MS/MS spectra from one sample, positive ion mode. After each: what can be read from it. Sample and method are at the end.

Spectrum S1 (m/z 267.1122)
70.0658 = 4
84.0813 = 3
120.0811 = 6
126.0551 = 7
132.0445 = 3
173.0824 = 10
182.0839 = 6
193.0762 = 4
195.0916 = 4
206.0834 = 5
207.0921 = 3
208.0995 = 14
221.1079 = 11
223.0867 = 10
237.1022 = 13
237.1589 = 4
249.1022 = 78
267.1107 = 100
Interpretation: Likely calcium adduct ion: CaC10H19N4O2+. Retention time: 478 s.

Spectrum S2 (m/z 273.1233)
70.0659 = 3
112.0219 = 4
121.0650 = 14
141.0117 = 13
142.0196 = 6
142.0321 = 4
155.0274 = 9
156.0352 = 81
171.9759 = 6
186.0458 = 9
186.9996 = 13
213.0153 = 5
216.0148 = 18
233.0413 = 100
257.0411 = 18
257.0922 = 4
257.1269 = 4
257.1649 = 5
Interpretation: The ion is C15H17N2O3+. A better scan would help confirm this. Some main peaks are unassigned, so the spectrum may be mixed. Retention time: 481 s.

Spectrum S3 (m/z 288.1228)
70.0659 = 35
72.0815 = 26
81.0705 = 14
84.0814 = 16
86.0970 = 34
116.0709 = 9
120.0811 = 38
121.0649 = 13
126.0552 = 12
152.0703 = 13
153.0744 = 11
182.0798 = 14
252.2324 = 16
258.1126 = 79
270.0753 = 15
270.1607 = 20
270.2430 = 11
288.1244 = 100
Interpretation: Mass differences fit CH2O to 258.1126. Small ions: 126.0552 C6H8NO2+, 121.0649 C8H9O+, 120.0811 C8H10N+, 116.0709 C5H10NO2+, 86.0970 C5H12N+, 84.0814 C5H10N+. Commonly read as 120.0811 (phenylalanine immonium), 86.0970 (leucine or isoleucine immonium), 84.0814 (lysine or pipecolate immonium), though other structures fit. No formula scored well. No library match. Retention time: 485 s.

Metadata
MS platform: Q Exactive
Sample metadata: extract: ethyl acetate; run type: medium control; medium: modified MYM agar
Study: Streptomyces scabiei 87.22 MYMm/YMSm/OBA positive and negative ionization mode
